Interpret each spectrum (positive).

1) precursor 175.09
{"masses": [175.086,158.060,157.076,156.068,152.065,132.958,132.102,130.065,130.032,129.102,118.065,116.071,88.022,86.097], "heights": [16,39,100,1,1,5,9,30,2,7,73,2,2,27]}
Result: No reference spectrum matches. Formula: undetermined. Small ions: 86.097 C5H12N+. Retention time: 0.6 min.

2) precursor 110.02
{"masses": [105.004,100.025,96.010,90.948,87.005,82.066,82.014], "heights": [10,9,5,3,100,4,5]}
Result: Reads as magnesium adduct ion (MgC2H4N3O+). Retention time: 0.6 min.

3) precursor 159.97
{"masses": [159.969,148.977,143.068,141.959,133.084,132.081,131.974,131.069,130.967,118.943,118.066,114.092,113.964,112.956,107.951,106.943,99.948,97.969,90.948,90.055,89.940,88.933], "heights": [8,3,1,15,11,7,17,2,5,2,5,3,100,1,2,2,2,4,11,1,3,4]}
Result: Reads as inorganic or metal-containing ion. Retention time: 0.6 min.

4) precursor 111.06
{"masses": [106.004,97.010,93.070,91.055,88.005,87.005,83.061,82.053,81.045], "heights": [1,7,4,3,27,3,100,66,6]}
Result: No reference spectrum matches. Formula: undetermined. Retention time: 0.6 min.

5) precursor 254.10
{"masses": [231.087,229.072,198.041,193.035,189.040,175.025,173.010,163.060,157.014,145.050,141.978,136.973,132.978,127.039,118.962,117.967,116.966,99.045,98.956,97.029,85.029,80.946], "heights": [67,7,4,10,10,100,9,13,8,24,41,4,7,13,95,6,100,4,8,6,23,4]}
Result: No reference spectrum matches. Formula: undetermined. Small ions: 97.029 C5H5O2+, 85.029 C4H5O2+. Retention time: 0.6 min.

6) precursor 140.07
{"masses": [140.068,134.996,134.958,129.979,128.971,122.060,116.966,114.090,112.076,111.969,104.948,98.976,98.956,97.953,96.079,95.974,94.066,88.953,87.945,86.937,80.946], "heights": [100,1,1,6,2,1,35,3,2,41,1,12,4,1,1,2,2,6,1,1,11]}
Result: Reads as inorganic or metal-containing ion. Retention time: 0.6 min.

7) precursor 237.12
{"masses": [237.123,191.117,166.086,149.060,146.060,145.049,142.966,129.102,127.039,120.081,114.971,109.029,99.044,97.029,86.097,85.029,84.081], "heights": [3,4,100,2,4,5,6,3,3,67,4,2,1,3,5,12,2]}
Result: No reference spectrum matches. Formula: undetermined. Small ions: 85.029 C4H5O2+. Retention time: 0.6 min.

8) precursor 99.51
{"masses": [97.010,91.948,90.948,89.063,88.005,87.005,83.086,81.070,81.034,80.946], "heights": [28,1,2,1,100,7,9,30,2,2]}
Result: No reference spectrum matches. Formula: undetermined. Retention time: 0.6 min.

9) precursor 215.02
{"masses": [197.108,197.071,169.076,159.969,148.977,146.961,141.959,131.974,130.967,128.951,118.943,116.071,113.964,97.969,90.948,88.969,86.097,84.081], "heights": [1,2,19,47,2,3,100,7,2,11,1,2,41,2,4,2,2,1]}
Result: Reads as inorganic or metal-containing ion. Retention time: 0.6 min.

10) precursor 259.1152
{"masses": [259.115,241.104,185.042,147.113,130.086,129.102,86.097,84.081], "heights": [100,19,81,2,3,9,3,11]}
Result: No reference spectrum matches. Formula: undetermined. Small ions: 84.081 C5H10N+. Retention time: 0.6 min.

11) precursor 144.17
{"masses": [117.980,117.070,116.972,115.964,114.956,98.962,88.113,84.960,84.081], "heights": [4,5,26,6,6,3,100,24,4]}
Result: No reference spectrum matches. Formula: undetermined. Retention time: 0.6 min.

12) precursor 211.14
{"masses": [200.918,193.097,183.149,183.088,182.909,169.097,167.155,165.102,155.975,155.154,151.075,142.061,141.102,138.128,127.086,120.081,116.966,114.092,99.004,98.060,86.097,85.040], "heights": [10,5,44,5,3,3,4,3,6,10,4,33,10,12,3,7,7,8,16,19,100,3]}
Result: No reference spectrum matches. Formula: undetermined. Small ions: 155.154 C9H19N2+, 138.128 C9H16N+. Retention time: 0.6 min.

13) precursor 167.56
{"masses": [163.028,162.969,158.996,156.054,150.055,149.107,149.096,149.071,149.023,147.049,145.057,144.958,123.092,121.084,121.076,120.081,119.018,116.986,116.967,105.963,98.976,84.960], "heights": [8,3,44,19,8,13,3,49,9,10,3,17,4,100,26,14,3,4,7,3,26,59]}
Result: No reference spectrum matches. Formula: undetermined. Retention time: 0.7 min.

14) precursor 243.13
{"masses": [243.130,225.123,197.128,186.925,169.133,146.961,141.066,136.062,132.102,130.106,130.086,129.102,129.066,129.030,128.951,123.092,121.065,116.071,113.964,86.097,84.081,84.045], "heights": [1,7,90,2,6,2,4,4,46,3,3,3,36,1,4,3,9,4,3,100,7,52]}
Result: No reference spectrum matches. Formula: undetermined. Small ions: 84.081 C5H10N+. Retention time: 0.7 min.

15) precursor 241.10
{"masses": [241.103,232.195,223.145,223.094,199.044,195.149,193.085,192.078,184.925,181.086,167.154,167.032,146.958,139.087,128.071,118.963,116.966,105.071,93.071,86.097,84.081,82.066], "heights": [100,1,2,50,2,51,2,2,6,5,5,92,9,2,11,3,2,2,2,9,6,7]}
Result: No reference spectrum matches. Formula: undetermined. Small ions: 128.071 C6H10NO2+, 86.097 C5H12N+, 84.081 C5H10N+, 82.066 C5H8N+. Retention time: 0.7 min.

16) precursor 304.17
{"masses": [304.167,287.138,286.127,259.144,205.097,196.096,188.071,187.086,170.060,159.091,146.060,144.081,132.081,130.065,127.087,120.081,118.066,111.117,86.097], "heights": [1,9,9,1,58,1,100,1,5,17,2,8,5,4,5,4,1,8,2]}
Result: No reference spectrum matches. Formula: undetermined. Small ions: 144.081 C10H10N+, 132.081 C9H10N+, 111.117 C8H15+. Retention time: 0.7 min.

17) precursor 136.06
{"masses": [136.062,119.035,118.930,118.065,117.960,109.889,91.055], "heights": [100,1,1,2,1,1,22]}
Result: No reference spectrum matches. Formula: undetermined. Retention time: 0.7 min.

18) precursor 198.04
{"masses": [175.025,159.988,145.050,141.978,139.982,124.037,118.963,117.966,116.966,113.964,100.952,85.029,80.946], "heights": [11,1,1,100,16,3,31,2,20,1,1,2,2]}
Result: Reads as inorganic or metal-containing ion. Retention time: 0.8 min.

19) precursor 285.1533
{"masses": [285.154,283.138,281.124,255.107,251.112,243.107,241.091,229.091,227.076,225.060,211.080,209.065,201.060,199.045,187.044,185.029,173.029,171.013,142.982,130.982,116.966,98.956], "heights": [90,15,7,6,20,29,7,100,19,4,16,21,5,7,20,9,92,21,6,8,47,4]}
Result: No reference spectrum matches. Formula: undetermined. Retention time: 0.8 min.

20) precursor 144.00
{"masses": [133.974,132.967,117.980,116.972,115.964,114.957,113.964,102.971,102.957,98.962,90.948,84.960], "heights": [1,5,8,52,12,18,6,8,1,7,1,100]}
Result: Reads as inorganic or metal-containing ion. Retention time: 0.8 min.

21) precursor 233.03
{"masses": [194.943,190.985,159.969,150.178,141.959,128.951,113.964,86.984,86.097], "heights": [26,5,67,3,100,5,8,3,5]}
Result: Reads as inorganic or metal-containing ion. Retention time: 0.8 min.

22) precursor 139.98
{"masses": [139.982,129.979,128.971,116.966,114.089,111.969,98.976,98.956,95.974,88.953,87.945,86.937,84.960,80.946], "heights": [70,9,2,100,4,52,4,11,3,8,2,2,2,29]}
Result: Reads as inorganic or metal-containing ion. Retention time: 0.8 min.

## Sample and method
MS platform: Q Exactive
Preparation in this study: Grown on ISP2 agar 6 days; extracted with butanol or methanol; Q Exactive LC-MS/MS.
Sample: run type: medium control; strain: J1074; time: 6 days; medium: ISP2 agar
Study: Streptomyces albus J1074
Repository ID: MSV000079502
